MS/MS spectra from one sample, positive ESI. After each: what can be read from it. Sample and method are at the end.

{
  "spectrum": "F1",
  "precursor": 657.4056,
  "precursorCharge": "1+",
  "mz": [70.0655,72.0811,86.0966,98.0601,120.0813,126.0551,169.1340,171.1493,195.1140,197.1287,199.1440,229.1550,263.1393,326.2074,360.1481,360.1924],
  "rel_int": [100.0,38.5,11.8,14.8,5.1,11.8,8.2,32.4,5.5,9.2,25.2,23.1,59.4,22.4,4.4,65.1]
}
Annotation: By mass alone: 171.1493 C9H19N2O+, 169.1340 C9H17N2O+, 126.0551 C6H8NO2+, 120.0813 C8H10N+, 98.0601 C5H8NO+, 86.0966 C5H12N+, 72.0811 C4H10N+, 70.0655 C4H8N+. Possible markers: 70.0655 (proline immonium). No confident formula. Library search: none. Retention time: 6.3 min.

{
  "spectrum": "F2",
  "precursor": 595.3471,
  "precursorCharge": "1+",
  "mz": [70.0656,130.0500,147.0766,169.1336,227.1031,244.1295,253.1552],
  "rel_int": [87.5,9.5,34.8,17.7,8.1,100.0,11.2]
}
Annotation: By mass alone: 169.1336 C9H17N2O+, 147.0766 C5H11N2O3+, 130.0500 C5H8NO3+, 70.0656 C4H8N+. Possible markers: 70.0656 (proline immonium). Formula candidates: C31H48N4NaO6+ (score 0.08, explains 96%). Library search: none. Retention time: 6.5 min.

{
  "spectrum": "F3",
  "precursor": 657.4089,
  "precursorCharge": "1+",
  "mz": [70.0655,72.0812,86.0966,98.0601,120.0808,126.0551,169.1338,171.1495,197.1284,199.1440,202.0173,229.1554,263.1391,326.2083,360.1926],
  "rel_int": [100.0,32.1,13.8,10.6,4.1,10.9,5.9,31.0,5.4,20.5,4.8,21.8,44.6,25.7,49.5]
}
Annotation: By mass alone: 171.1495 C9H19N2O+, 169.1338 C9H17N2O+, 126.0551 C6H8NO2+, 98.0601 C5H8NO+, 86.0966 C5H12N+, 72.0812 C4H10N+, 70.0655 C4H8N+. Possible markers: 70.0655 (proline immonium). No confident formula. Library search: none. Retention time: 6.3 min.

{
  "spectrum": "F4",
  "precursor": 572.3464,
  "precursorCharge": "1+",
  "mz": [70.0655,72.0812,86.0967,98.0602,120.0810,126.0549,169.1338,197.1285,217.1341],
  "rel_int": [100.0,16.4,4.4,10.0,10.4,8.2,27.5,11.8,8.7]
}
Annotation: [M+H]+ of C30H45N5O6; a weak lead is CC(C)CC(NC(=O)C(Cc1ccccc1)NC(=O)C1CCCN1C(=O)C1CCCN1C(=O)C(N)C(C)C)C(=O)O or something close to it. Class: Polypeptides. (p = 0.58). Retention time: 6.3 min.
Candidates for C30H45N5O6 [M+H]+, with the chance of each: CC(C)CC(NC(=O)C(Cc1ccccc1)NC(=O)C1CCCN1C(=O)C1CCCN1C(=O)C(N)C(C)C)C(=O)O, p=58%; not listed, p=42%
Peak assignments: 217.1341 = C13H17N2O+; 197.1285 = C10H17N2O2+; 169.1338 = C9H17N2O+; 126.0549 = C6H8NO2+; 120.0810 = C8H10N+; 98.0602 = C5H8NO+; 86.0967 = C5H12N+; 72.0812 = C4H10N+; 70.0655 = C4H8N+

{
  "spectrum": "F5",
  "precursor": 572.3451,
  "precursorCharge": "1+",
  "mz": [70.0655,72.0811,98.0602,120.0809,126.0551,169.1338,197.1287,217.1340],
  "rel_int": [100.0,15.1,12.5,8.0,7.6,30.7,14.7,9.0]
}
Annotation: [M+H]+ of C30H45N5O6; a weak lead is CC(C)CC(NC(=O)C(Cc1ccccc1)NC(=O)C1CCCN1C(=O)C1CCCN1C(=O)C(N)C(C)C)C(=O)O or something close to it. (p = 0.52). Retention time: 6.4 min.
Candidates for C30H45N5O6 [M+H]+, with the chance of each: CC(C)CC(NC(=O)C(Cc1ccccc1)NC(=O)C1CCCN1C(=O)C1CCCN1C(=O)C(N)C(C)C)C(=O)O, p=24%; CCC(C)C(NC(=O)C(Cc1ccccc1)NC(=O)C1CCCN1C(=O)C1CCCN1C(=O)C(N)C(C)C)C(=O)O (in silico), p=6%; not listed, p=70%
Peak assignments: 217.1340 = C13H17N2O+; 197.1287 = C10H17N2O2+; 169.1338 = C9H17N2O+; 126.0551 = C6H8NO2+; 120.0809 = C8H10N+; 98.0602 = C5H8NO+; 72.0811 = C4H10N+; 70.0655 = C4H8N+

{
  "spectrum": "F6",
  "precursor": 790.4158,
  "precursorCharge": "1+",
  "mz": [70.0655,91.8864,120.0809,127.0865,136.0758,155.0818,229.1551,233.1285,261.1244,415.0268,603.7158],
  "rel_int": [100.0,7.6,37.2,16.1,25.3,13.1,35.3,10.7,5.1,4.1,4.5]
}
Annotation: [M+H]+ of C41H55N7O9; a weak lead is CCC(C)C(NC(=O)C1CCCN1C(=O)CNC(=O)C1CCCN1C(=O)C(Cc1ccccc1)NC(=O)C1CCCN1C(=O)C(N)Cc1ccc(O)cc1)C(=O)O or something close to it. (p = 0.68). Retention time: 6.5 min.
Candidates for C41H55N7O9 [M+H]+, with the chance of each: CCC(C)C(NC(=O)C1CCCN1C(=O)CNC(=O)C1CCCN1C(=O)C(Cc1ccccc1)NC(=O)C1CCCN1C(=O)C(N)Cc1ccc(O)cc1)C(=O)O, p=68%; CC(C)CC(NC(=O)C1CCCN1C(=O)CNC(=O)C1CCCN1C(=O)C(Cc1ccccc1)NC(=O)C1CCCN1C(=O)C(N)Cc1ccc(O)cc1)C(=O)O (in silico), p=3%; not listed, p=29%
Peak assignments: 261.1244 = C14H17N2O3+; 233.1285 = C13H17N2O2+; 229.1551 = C11H21N2O3+; 155.0818 = C7H11N2O2+; 136.0758 = C8H10NO+; 127.0865 = C6H11N2O+; 120.0809 = C8H10N+; 70.0655 = C4H8N+

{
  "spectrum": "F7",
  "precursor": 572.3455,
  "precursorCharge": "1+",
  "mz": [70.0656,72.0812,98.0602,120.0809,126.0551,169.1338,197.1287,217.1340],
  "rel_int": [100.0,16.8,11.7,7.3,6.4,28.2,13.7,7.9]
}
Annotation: [M+H]+ of C30H45N5O6; a weak lead is CC(C)CC(NC(=O)C(Cc1ccccc1)NC(=O)C1CCCN1C(=O)C1CCCN1C(=O)C(N)C(C)C)C(=O)O or something close to it. (p = 0.52). Retention time: 6.5 min.
Candidates for C30H45N5O6 [M+H]+, with the chance of each: CC(C)CC(NC(=O)C(Cc1ccccc1)NC(=O)C1CCCN1C(=O)C1CCCN1C(=O)C(N)C(C)C)C(=O)O, p=24%; CCC(C)C(NC(=O)C(Cc1ccccc1)NC(=O)C1CCCN1C(=O)C1CCCN1C(=O)C(N)C(C)C)C(=O)O (in silico), p=6%; not listed, p=70%
Peak assignments: 217.1340 = C13H17N2O+; 197.1287 = C10H17N2O2+; 169.1338 = C9H17N2O+; 126.0551 = C6H8NO2+; 120.0809 = C8H10N+; 98.0602 = C5H8NO+; 72.0812 = C4H10N+; 70.0656 = C4H8N+

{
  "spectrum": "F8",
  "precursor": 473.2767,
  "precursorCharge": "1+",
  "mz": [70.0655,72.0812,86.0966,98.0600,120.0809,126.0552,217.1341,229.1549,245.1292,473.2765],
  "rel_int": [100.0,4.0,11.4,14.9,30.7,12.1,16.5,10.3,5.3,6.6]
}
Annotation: Likely formula C25H36N4O5 ([M+H]+, ion C25H37N4O5+). Class: Polypeptides. (p = 0.89). Retention time: 6.4 min.
Candidates for C25H36N4O5 [M+H]+, with the chance of each: CCC(C)C(NC(=O)C1CCCN1C(=O)C(Cc1ccccc1)NC(=O)C1CCCN1)C(=O)O (in silico), p=16%; CC(C)CC(NC(=O)C1CCCN1C(=O)C(Cc1ccccc1)NC(=O)C1CCCN1)C(=O)O (in silico), p=5%; not listed, p=79%
Peak assignments: 473.2765 = C25H37N4O5+ precursor; 245.1292 = C14H17N2O2+; 229.1549 = C11H21N2O3+; 217.1341 = C13H17N2O+; 126.0552 = C6H8NO2+; 120.0809 = C8H10N+; 98.0600 = C5H8NO+; 86.0966 = C5H12N+; 72.0812 = C4H10N+; 70.0655 = C4H8N+

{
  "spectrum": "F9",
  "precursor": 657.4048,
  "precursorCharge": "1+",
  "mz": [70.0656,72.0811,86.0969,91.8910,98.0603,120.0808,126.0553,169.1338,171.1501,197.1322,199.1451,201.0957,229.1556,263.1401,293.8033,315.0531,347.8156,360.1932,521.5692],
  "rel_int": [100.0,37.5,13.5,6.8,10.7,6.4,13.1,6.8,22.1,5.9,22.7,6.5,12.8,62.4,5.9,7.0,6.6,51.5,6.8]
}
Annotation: By mass alone: 171.1501 C9H19N2O+, 169.1338 C9H17N2O+, 126.0553 C6H8NO2+, 120.0808 C8H10N+, 98.0603 C5H8NO+, 86.0969 C5H12N+, 72.0811 C4H10N+, 70.0656 C4H8N+. Possible markers: 70.0656 (proline immonium). No confident formula. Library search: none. Retention time: 6.5 min.

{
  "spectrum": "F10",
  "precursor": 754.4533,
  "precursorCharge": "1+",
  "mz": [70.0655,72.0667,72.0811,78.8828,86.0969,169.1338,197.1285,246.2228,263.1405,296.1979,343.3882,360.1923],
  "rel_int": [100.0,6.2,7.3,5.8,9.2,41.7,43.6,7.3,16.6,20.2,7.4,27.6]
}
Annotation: Composition C39H60N7O8+; not identified further. Class: Polypeptides. This scan alone may not settle the call. (p = 0.93). Retention time: 6.6 min.
Peak assignments: 296.1979 = C15H26N3O3+; 263.1405 = C14H19N2O3+; 246.2228 = C17H28N+; 197.1285 = C10H17N2O2+; 169.1338 = C9H17N2O+; 86.0969 = C5H12N+; 72.0811 = C4H10N+; 70.0655 = C4H8N+

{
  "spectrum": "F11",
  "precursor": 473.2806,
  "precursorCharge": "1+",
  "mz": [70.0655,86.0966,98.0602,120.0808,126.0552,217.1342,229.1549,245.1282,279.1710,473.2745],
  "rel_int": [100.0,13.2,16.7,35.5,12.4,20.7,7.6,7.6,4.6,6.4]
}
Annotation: Formula candidates: C30H37N2O3+ (score 0.66, explains 93%). The first would be C30H36N2O3 as [M+H]+. Assuming C30H37N2O3+: assigned ions: 279.1710 C15H23N2O3+, 245.1282 C14H17N2O2+, 229.1549 C11H21N2O3+, 217.1342 C13H17N2O+, 126.0552 C6H8NO2+, 120.0808 C8H10N+, 98.0602 C5H8NO+, 86.0966 C5H12N+, 70.0655 C4H8N+. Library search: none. Retention time: 6.4 min.

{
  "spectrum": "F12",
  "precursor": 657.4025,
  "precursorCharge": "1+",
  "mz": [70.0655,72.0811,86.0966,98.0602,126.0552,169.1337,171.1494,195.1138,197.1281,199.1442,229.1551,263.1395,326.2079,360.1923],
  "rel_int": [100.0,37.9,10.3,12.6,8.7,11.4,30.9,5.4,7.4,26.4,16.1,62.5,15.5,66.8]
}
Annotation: By mass alone: 171.1494 C9H19N2O+, 169.1337 C9H17N2O+, 126.0552 C6H8NO2+, 98.0602 C5H8NO+, 86.0966 C5H12N+, 72.0811 C4H10N+, 70.0655 C4H8N+. Possible markers: 70.0655 (proline immonium). No confident formula. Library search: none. Retention time: 6.3 min.

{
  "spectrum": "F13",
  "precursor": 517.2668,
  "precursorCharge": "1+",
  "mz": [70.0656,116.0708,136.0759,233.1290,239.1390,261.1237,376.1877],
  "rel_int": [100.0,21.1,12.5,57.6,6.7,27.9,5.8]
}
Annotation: Best ion formula, uncertain: C26H37N4O7+. Another ion of the same compound would help confirm this. (p = 0.66). Retention time: 6.5 min.
Peak assignments: 376.1877 = C19H26N3O5+ (C7H11NO2 lost); 261.1237 = C14H17N2O3+; 239.1390 = C12H19N2O3+; 233.1290 = C13H17N2O2+; 136.0759 = C8H10NO+; 116.0708 = C5H10NO2+; 70.0656 = C4H8N+

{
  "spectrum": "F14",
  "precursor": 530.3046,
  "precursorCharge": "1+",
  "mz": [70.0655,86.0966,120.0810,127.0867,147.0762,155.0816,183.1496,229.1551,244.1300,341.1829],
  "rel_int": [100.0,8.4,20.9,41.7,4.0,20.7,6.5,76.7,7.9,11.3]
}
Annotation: By mass alone: 155.0816 C7H11N2O2+, 127.0867 C6H11N2O+, 120.0810 C8H10N+, 86.0966 C5H12N+, 70.0655 C4H8N+. Possible markers: 120.0810 (phenylalanine immonium), 70.0655 (proline immonium). No confident formula. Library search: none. Retention time: 6.3 min.

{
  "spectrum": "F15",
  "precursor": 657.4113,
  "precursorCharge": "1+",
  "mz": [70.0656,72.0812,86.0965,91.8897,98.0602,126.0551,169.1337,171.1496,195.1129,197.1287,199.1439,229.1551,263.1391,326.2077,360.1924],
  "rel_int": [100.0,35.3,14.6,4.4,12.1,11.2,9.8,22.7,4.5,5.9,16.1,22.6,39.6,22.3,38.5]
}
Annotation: By mass alone: 171.1496 C9H19N2O+, 169.1337 C9H17N2O+, 126.0551 C6H8NO2+, 98.0602 C5H8NO+, 86.0965 C5H12N+, 72.0812 C4H10N+, 70.0656 C4H8N+. Possible markers: 70.0656 (proline immonium). Formula candidates: C37H57N2O8+ (score 0.18, explains 85%). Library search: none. Retention time: 6.3 min.

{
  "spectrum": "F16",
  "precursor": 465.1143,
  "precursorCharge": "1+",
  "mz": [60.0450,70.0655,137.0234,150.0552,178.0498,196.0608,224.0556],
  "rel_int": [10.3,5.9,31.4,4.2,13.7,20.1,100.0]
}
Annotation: Tentatively 2,3-dihydroxy-N-benzoylserine dimer, O=C(NC(COC(=O)C(CO)NC(=O)c1cccc(O)c1O)C(=O)O)c1cccc(O)c1O (C20H20N2O11, [M+H]+). (p = 0.56). Retention time: 6.5 min.
Candidates for C20H20N2O11 [M+H]+, with the chance of each: 2,3-dihydroxy-N-benzoylserine dimer, O=C(NC(COC(=O)C(CO)NC(=O)c1cccc(O)c1O)C(=O)O)c1cccc(O)c1O, p=56%; not listed, p=44%
Peak assignments: 224.0556 = C10H10NO5+; 196.0608 = C9H10NO4+; 178.0498 = C9H8NO3+; 150.0552 = C8H8NO2+; 137.0234 = C7H5O3+; 70.0655 = C4H8N+; 60.0450 = C2H6NO+

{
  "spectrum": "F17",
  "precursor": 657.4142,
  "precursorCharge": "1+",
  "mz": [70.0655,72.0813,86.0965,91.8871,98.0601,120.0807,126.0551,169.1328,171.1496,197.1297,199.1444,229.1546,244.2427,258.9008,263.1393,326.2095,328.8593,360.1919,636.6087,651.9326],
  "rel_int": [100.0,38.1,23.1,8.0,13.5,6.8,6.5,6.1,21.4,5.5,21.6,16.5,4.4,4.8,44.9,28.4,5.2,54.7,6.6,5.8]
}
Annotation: By mass alone: 171.1496 C9H19N2O+, 126.0551 C6H8NO2+, 120.0807 C8H10N+, 98.0601 C5H8NO+, 86.0965 C5H12N+, 72.0813 C4H10N+, 70.0655 C4H8N+. Possible markers: 86.0965 (leucine or isoleucine immonium), 70.0655 (proline immonium). No confident formula. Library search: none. Retention time: 6.4 min.

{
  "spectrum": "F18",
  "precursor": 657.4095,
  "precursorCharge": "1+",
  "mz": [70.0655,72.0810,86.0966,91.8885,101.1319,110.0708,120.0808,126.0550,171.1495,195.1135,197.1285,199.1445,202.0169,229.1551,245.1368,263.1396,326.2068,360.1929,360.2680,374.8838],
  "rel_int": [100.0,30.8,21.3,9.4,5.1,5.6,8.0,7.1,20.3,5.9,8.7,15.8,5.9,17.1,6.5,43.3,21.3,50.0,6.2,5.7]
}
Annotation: By mass alone: 171.1495 C9H19N2O+, 126.0550 C6H8NO2+, 120.0808 C8H10N+, 110.0708 C5H8N3+, 86.0966 C5H12N+, 72.0810 C4H10N+, 70.0655 C4H8N+. Possible markers: 86.0966 (leucine or isoleucine immonium), 70.0655 (proline immonium). No confident formula. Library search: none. Retention time: 6.4 min.

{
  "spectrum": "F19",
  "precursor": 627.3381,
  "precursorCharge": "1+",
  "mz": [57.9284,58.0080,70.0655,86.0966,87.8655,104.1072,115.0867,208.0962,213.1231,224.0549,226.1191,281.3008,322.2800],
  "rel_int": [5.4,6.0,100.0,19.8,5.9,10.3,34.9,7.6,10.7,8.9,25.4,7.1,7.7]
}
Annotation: By mass alone: 115.0867 C5H11N2O+, 104.1072 C5H14NO+, 86.0966 C5H12N+, 70.0655 C4H8N+. Possible markers: 86.0966 (leucine or isoleucine immonium), 70.0655 (proline immonium). No confident formula. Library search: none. Retention time: 6.5 min.

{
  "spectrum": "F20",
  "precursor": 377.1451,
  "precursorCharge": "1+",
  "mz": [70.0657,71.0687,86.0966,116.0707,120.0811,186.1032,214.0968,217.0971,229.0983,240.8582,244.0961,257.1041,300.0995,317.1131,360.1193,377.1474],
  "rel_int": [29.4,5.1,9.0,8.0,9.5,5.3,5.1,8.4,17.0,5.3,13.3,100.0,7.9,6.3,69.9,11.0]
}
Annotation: [M+H]+ of C17H20N4O6, probably Riboflavin, Cc1cc2nc3c(=O)[nH]c(=O)nc-3n(CC(O)C(O)C(O)CO)c2cc1C. Class: Pteridines and derivatives. (p = 0.79). Retention time: 6.4 min.
Candidates for C17H20N4O6 [M+H]+, with the chance of each: Riboflavin, Cc1cc2nc3c(=O)[nH]c(=O)nc-3n(CC(O)C(O)C(O)CO)c2cc1C, p=79%; not listed, p=21%
Peak assignments: 377.1474 = C17H21N4O6+ precursor; 360.1193 = C17H18N3O6+ (NH3 lost); 317.1131 = C16H17N2O5+ (CH4N2O lost); 257.1041 = C13H13N4O2+ (*Cn1c2nc(=O)[nH]c(=O)c-2nc2cc(C)c(C)cc21); 229.0983 = C13H13N2O2+ (C4H8N2O4 lost); 217.0971 = C12H13N2O2+ (C5H8N2O4 lost); 214.0968 = C12H12N3O+ (C5H9NO5 lost); 186.1032 = C11H12N3+ (C6H9NO6 lost); 120.0811 = C8H10N+; 116.0707 = C5H10NO2+; 86.0966 = C5H12N+; 70.0657 = C4H8N+

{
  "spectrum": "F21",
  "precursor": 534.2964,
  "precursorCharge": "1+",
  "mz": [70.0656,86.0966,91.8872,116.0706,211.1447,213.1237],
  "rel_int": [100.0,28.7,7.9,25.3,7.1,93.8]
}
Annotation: By mass alone: 116.0706 C5H10NO2+, 86.0966 C5H12N+, 70.0656 C4H8N+. Possible markers: 86.0966 (leucine or isoleucine immonium), 70.0656 (proline immonium). Formula candidates: C31H40N3O5+ (score 0.38, explains 83%). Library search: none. Retention time: 6.5 min.

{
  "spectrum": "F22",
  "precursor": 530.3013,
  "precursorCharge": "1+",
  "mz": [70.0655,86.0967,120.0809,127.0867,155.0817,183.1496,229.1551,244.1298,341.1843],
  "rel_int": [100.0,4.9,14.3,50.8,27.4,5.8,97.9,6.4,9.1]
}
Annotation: By mass alone: 155.0817 C7H11N2O2+, 127.0867 C6H11N2O+, 120.0809 C8H10N+, 70.0655 C4H8N+. Possible markers: 70.0655 (proline immonium). Formula candidates: C32H40N3O4+ (score 0.33, explains 84%). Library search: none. Retention time: 6.3 min.

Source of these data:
Source given for the study: 818|Bacteroides thetaiotaomicron
Instrument: Q Exactive
Study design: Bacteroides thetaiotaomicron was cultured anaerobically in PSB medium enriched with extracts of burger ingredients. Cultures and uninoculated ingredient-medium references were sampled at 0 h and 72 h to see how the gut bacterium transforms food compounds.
Sample: method: C18 reverse phase, positive mode, Q Exactive; treatment: Beef extract; time: 72 h; extract: C18 SPE, methanol-water (1:1); medium: PSB
Title: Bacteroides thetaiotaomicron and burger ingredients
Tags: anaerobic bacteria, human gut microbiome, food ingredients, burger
